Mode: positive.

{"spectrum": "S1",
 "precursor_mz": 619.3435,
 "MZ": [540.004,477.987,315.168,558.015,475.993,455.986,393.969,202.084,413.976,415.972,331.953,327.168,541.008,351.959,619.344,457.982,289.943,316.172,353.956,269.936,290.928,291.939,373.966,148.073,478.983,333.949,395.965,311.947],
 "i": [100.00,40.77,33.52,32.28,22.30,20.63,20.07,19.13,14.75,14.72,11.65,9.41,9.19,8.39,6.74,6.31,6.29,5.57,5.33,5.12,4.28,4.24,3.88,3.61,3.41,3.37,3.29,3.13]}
Tentative composition C33H48N4NaO6+. A better scan would help confirm this. Some main peaks are unassigned, so the spectrum may be mixed. tR 353 s.

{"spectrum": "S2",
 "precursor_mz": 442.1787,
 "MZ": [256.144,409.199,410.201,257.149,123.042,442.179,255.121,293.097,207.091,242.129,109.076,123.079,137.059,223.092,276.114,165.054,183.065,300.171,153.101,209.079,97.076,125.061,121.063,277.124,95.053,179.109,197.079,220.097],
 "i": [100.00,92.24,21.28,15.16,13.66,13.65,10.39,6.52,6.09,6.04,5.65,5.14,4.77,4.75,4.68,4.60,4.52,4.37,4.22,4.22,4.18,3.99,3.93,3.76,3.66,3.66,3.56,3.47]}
Low-mass fragments fit 109.076 C6H9N2+. Formula candidates: C23H28N3O4S+ (93% of fragment height). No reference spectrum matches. tR 332 s.

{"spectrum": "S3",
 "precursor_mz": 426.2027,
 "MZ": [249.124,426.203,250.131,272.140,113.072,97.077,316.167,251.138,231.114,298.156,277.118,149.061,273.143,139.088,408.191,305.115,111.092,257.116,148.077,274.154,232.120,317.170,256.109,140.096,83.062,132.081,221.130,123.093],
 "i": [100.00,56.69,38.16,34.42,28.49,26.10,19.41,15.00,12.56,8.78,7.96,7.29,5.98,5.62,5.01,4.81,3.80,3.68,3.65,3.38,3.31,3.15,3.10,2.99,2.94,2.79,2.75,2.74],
 "ion": ["C13H17N2O3+","C23H28N3O5+ precursor","","C15H18N3O2+","C5H9N2O+","C5H9N2+","C17H22N3O3+","C13H19N2O3+","C13H15N2O2+","C17H20N3O2+","C14H17N2O4+","C9H9O2+","","C7H11N2O+","C23H26N3O4+ (loss of H2O)","C15H17N2O5+","","","","","","","","","","","",""]}
Tentative composition C23H28N3O5+. Confidence 0.81. tR 290 s.

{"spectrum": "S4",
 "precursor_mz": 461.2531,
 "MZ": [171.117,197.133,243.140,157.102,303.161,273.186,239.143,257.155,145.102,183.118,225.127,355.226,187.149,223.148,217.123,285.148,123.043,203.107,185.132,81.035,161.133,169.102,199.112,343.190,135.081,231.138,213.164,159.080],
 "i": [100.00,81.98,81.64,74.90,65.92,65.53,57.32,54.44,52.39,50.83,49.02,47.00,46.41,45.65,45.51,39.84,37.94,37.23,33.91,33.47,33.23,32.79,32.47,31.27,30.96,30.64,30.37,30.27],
 "ion": ["C13H15+","C15H17+","C16H19O2+","C12H13+","C18H23O4+","C18H25O2+","C17H19O+","C17H21O2+","C11H13+","C14H15+","C16H17O+","C23H31O3+","C14H19+","C17H19+","C14H17O2+","C18H21O3+","","C13H15O2+","C14H17+","C5H5O+","C12H17+","C13H13+","C14H15O+","C21H27O4+","C9H11O+","C15H19O2+","C16H21+","C11H11O+"]}
C26H37O7+; most likely C26H36O7 as [M+H]+. No structure assigned. Confidence 0.73. tR 321 s.

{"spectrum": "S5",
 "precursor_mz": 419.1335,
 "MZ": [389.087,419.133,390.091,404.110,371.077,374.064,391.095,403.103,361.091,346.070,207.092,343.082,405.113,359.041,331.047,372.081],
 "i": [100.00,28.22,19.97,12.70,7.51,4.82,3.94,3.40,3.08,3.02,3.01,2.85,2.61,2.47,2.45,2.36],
 "ion": ["C19H17O9+ (loss of C2H6)","C21H23O9+ precursor","","","C19H15O8+ (loss of C2H8O)","","","","","","","","","","",""]}
Tentatively 7-Hydroxy-3,3',4',5,6,8-hexamethoxyflavone, COc1ccc(-c2oc3c(OC)c(O)c(OC)c(OC)c3c(=O)c2OC)cc1OC or a related isomer (C21H22O9, [M+H]+). Class: Flavonoids. Confidence 0.53. tR 326 s.
Possible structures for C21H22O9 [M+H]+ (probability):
  COc1ccc(-c2oc3c(OC)c(OC)c(OC)c(O)c3c(=O)c2OC)cc1OC 0.30
  Natsudaidain, COc1ccc(-c2oc3c(OC)c(OC)c(OC)c(OC)c3c(=O)c2O)cc1OC 0.07
  7-Hydroxy-3,3',4',5,6,8-hexamethoxyflavone, COc1ccc(-c2oc3c(OC)c(O)c(OC)c(OC)c3c(=O)c2OC)cc1OC 0.05
  Gardenin A, COc1cc(-c2cc(=O)c3c(O)c(OC)c(OC)c(OC)c3o2)cc(OC)c1OC 0.03
  not listed 0.55

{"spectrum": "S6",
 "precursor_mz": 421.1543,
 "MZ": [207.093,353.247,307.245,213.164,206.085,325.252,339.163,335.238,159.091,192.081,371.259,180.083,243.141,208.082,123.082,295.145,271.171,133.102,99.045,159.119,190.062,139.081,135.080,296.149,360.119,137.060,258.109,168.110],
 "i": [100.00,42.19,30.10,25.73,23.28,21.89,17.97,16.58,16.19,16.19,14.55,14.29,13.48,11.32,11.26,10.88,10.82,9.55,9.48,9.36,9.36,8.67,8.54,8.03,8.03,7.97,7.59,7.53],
 "ion": ["","","","","","","C22H19N4+ (loss of H3ClN2O)","","C10H11N2+","C14H10N+","","C13H10N+","","","","","","C10H13+","","","","","C9H11O+","C16H18N5O+","","","",""]}
[M+H]+ of C22H21ClN6O; best candidate, uncertain: Losartan Carboxaldehyde, CCCCc1nc(Cl)c(C=O)n1Cc1ccc(-c2ccccc2-c2nn[nH]n2)cc1. Class: Azoles. Confidence 0.58. tR 294 s.
Possible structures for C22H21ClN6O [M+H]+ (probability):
  Losartan Carboxaldehyde, CCCCc1nc(Cl)c(C=O)n1Cc1ccc(-c2ccccc2-c2nn[nH]n2)cc1 0.58
  not listed 0.42

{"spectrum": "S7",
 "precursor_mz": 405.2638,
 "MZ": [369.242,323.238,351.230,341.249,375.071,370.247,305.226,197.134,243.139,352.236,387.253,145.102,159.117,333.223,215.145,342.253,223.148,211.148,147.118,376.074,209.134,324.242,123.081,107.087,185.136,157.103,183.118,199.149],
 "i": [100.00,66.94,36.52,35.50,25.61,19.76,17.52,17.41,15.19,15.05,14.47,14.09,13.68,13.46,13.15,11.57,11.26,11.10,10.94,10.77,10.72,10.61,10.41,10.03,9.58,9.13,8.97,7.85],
 "ion": ["C24H33O3+ (loss of 2 H2O)","C23H31O+ (loss of CH6O4)","C24H31O2+ (loss of 3 H2O)","C23H33O2+ (loss of CH2O2 + H2O)","","","C23H29+","C15H17+","C16H19O2+","","C24H35O4+ (loss of H2O)","C11H13+","C12H15+","C24H29O+ (loss of H8O4)","C15H19O+","","","C16H19+","C11H15+","","C16H17+","","","C8H11+","","C12H13+","C14H15+","C15H19+"]}
C24H37O5+; most likely C24H36O5 as [M+H]+. No structure assigned. Confidence 0.95. tR 302 s.
Possible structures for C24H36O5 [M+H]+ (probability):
  7beta-hydroxy-3,12-dioxo-5beta-cholan-24-oate, CC(CCC(=O)O)C1CCC2C3C(O)CC4CC(=O)CCC4(C)C3CC(=O)C12C 0.09
  3alpha-Hydroxy-11,12-dioxo-5beta-cholan-24-oic Acid, CC(CCC(=O)O)C1CCC2C3CCC4CC(O)CCC4(C)C3C(=O)C(=O)C12C 0.04
  not listed 0.87

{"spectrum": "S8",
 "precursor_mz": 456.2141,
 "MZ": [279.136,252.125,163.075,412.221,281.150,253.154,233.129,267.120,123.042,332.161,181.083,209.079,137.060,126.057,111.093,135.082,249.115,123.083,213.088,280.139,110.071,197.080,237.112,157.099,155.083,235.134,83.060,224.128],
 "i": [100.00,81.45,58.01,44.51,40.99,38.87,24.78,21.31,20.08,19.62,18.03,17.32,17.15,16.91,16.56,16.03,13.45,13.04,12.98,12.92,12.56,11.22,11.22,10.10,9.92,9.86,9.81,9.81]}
Low-mass fragments fit 135.082 C9H11O+, 126.057 C6H8NO2+, 111.093 C6H11N2+. Formula candidates: C24H30N3O6+ (93% of fragment height). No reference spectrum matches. tR 292 s.

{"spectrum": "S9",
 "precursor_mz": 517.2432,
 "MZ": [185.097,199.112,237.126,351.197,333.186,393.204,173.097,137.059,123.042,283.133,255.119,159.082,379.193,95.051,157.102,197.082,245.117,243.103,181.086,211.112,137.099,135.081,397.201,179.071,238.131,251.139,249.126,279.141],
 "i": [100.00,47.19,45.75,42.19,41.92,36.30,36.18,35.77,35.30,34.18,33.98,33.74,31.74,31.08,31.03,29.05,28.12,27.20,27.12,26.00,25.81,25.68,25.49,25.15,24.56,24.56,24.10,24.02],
 "ion": ["C13H13O+","C14H15O+","C17H17O+","C23H27O3+","C23H25O2+","C25H29O4+","C12H13O+","","","C18H19O3+","C20H15+","C11H11O+","C24H27O4+","C6H7O+","C12H13+","C10H13O4+","C15H17O3+","C15H15O3+","C10H13O3+","C15H15O+","","C9H11O+","C24H29O5+","C10H11O3+","","","C18H17O+","C19H19O2+"]}
Tentative composition C28H37O9+. Confidence 0.52. tR 321 s.

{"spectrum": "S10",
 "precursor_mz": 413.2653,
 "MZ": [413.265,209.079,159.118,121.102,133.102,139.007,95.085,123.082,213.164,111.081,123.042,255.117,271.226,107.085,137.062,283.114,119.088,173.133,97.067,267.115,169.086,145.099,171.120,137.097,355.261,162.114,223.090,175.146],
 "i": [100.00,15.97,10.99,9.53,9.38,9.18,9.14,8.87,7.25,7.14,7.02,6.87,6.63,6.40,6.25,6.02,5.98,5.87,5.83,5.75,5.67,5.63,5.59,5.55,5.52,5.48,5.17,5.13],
 "ion": ["C24H38NaO4+ precursor","","C12H15+","C9H13+","C10H13+","","C7H11+","","","C7H11O+","","","C16H31O3+","","","","","C13H17+","","","C9H13O3+","","","C9H13O+","","","",""]}
Tentative composition C24H38NaO4+. A better scan would help confirm this. Confidence 0.83. tR 359 s.

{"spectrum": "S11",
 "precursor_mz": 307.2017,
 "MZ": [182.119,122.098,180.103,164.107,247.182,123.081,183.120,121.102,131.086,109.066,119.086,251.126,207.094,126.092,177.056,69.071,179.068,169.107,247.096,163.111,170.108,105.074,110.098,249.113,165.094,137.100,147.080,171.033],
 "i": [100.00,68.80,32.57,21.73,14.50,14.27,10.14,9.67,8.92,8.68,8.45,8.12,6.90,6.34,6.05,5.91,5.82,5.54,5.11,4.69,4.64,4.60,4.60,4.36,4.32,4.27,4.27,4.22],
 "ion": ["C10H16NO2+","C8H12N+","C10H14NO2+","C10H14NO+","C15H23N2O+ (loss of C2H4O2)","","","C9H13+","C10H11+","C7H9O+","C9H11+","","","C7H12NO+","C10H9O3+","C5H9+","","","","","","","C7H12N+","","","","C10H11O+",""]}
Tentative composition C17H27N2O3+. Confidence 0.51. tR 294 s.

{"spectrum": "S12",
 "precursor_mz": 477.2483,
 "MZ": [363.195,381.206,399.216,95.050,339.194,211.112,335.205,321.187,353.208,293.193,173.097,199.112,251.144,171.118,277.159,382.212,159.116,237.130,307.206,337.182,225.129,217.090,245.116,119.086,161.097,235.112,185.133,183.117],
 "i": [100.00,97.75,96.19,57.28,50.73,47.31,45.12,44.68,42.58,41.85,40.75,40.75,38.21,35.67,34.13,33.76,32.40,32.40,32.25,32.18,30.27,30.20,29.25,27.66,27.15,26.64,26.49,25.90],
 "ion": ["C24H27O3+","C24H29O4+ (loss of C2H8O4)","C24H31O5+ (loss of C2H6O3)","C6H7O+","C22H27O3+","C15H15O+","","","","C21H25O+","C12H13O+","C14H15O+","C18H19O+","C13H15+","","","C12H15+","C17H17O+","C22H27O+","","C16H17O+","","C15H17O3+","C9H11+","C11H13O+","C17H15O+","C14H17+","C14H15+"]}
Tentative composition C26H37O8+. Confidence 0.55. tR 288 s.

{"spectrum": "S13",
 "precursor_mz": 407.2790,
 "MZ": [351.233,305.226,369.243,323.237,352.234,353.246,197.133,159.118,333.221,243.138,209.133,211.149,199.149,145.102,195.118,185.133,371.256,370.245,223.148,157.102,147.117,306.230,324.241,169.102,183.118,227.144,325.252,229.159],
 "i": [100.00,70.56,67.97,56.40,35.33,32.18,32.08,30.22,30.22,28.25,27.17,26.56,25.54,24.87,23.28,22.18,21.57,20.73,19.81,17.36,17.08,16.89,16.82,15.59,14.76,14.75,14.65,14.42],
 "ion": ["","C23H29+","","C23H31O+ (loss of CH8O4)","","C24H33O2+ (loss of 3 H2O)","C15H17+","C12H15+","","","C16H17+","C16H19+","C15H19+","C11H13+","C15H15+","C14H17+","C24H35O3+ (loss of 2 H2O)","","C17H19+","C12H13+","C11H15+","","","C13H13+","C14H15+","","C23H33O+ (loss of CH6O4)","C16H21O+"]}
The ion is C24H39O5+. Confidence 1.00. tR 308 s.

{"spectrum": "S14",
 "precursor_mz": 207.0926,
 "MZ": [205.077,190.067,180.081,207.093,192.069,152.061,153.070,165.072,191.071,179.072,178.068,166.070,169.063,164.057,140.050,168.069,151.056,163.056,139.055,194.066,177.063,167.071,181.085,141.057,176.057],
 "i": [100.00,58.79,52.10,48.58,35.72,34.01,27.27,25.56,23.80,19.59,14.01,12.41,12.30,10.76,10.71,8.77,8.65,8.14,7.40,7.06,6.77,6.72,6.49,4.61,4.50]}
The ion is C14H11N2+. tR 316 s.

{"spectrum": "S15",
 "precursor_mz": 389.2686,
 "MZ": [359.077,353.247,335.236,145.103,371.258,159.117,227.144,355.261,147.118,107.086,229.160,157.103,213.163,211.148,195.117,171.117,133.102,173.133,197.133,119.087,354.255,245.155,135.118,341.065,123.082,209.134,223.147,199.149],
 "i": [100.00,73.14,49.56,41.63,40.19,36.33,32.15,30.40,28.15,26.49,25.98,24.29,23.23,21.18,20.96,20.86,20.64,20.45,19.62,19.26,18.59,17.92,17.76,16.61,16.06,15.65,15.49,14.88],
 "ion": ["","C24H33O2+ (loss of 2 H2O)","C24H31O+ (loss of 3 H2O)","C11H13+","C24H35O3+ (loss of H2O)","C12H15+","C16H19O+","","C11H15+","C8H11+","C16H21O+","C12H13+","C16H21+","C16H19+","C15H15+","C13H15+","C10H13+","C13H17+","C15H17+","C9H11+","","C16H21O2+","C10H15+","","","C16H17+","","C15H19+"]}
The ion is C24H37O4+. Class: Steroids and steroid derivatives. Confidence 1.00. tR 310 s.
Possible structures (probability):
  3-Dehydrocholic acid, CC(CCC(=O)O)C1CCC2C3C(O)CC4CC(=O)CCC4(C)C3CC(O)C12C as [M+H-H2O]+ 0.19
  CC(CCC(=O)O)C1CCC2C3CCC4CC(O)CC(=O)C4(C)C3CC(O)C12C as [M+H-H2O]+ 0.05
  2b-Hydroxycholate, CC(CCC(=O)O)C1CCC2C3C(O)CC4CC(O)C(O)CC4(C)C3CC(O)C12C as [M+H-2H2O]+ 0.05
  3,12-Diketocholanic acid, CC(CCC(=O)O)C1CCC2C3CCC4CC(=O)CCC4(C)C3CC(=O)C12C as [M+H]+ 0.04
  not listed 0.67

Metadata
Study organism: Homo sapiens
MS platform: maXis
Sample: extract: ethanol; method: C18 RP-UHPLC, positive polarity, Bruker maXis Impact
Title: CIAO C18-LC-MS/MS Positive Polarity
